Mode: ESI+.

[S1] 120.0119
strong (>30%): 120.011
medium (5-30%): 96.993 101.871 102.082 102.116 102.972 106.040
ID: Ion formula probably C3H6NO2S+. A better scan would help confirm this. Retention 95 s.

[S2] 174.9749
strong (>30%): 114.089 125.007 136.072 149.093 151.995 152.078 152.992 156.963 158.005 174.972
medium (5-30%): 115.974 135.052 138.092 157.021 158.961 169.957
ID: Mass differences fit H2O to 156.963. No formula scored well. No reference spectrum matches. Retention 99 s.

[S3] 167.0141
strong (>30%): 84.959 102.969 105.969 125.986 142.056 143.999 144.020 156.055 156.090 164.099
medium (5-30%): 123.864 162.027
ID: Reads as calcium adduct ion (CaC5H7N2O2+). A better scan would help confirm this. Retention 101 s.

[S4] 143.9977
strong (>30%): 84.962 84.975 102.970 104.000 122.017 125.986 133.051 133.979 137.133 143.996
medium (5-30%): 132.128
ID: Likely inorganic or metal-containing ion. A better scan would help confirm this. Retention 124 s.

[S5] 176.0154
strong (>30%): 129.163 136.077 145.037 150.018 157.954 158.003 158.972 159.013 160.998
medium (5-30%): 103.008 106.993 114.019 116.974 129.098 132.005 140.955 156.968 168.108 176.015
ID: Mass differences fit H2O to 158.003. No formula scored well. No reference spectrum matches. Retention 138 s.

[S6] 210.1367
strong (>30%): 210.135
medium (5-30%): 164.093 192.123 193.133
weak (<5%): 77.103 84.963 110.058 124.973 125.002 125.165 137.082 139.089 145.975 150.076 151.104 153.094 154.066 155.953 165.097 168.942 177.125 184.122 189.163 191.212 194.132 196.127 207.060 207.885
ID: [M+H]+ of C9H15N5O; best candidate, uncertain: minoxidil, N=c1nc(N2CCCCC2)cc(N)n1O. Retention 148 s.

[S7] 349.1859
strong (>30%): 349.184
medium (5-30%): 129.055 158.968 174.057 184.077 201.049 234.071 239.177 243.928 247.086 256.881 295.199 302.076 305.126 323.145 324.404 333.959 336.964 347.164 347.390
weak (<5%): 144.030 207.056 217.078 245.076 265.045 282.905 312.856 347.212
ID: No formula scored well. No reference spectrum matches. Retention 148 s.

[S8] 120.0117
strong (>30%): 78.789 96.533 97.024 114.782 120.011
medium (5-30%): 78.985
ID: Ion formula probably C3H6NO2S+. A better scan would help confirm this. Much of the strong signal is not assigned to this ion. Retention 156 s.

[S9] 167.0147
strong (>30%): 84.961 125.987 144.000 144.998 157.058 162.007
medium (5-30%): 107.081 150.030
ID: Reads as manganese adduct ion (MnC6H10NO+). Retention 164 s.

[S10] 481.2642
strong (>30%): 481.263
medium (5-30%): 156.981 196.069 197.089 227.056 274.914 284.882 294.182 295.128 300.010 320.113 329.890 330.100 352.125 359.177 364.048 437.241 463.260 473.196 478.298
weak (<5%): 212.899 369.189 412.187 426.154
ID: Ion formula probably C20H42NaO11+. Another ion of the same compound would help confirm this. Retention 171 s.

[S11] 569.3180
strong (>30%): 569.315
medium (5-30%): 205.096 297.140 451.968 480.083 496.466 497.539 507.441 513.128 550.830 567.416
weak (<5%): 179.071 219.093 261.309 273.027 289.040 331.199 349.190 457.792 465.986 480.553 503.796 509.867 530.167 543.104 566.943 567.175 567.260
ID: Ion formula probably C24H50NaO13+. Another ion of the same compound would help confirm this. Retention 180 s.

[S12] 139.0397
strong (>30%): 121.029 [C7H5O2+ loss of H2O] 139.039 [precursor]
medium (5-30%): 122.031 137.049
weak (<5%): 80.949 82.022 97.992 100.926 105.055 115.036 121.001 121.111 128.022 137.028
ID: C7H7O3+; most likely C7H6O3 as [M+H]+. No structure assigned. Retention 182 s.
Candidates for C7H6O3 [M+H]+, with the chance of each: 0.44 Salicylic acid, O=C(O)c1ccccc1O; 0.56 other

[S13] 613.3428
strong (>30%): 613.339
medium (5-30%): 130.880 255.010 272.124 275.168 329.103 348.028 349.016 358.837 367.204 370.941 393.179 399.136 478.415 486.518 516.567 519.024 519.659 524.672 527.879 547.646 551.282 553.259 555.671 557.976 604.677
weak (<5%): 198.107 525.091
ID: Ion formula probably C26H54NaO14+. Another ion of the same compound would help confirm this. Retention 185 s.

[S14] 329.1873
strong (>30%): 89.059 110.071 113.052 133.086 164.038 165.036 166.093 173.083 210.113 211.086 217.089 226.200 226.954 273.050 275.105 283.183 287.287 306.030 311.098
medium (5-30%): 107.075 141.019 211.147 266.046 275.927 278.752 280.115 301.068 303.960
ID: No formula scored well. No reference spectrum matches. Retention 188 s.

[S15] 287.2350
strong (>30%): 184.169 [C11H22NO+]
medium (5-30%): 127.111 [C8H15O+] 143.155 185.172 215.198 217.119 218.940 228.118 234.921 243.142 265.064 267.108 271.921 285.134 285.285 287.233 [precursor]
weak (<5%): 104.073 119.138 125.053 138.015 173.012 186.171 241.107 242.167
ID: Ion formula probably C15H31N2O3+. Retention 197 s.

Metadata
Organism or sample type: Homo sapiens
MS platform: maXis
Extract: ethanol-water (1:1)
Material: hand skin swab
Clinical group: healthy
Method: C18 reverse phase, ESI positive, maXis
Title: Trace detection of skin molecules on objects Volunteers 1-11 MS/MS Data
Tags: proteomics
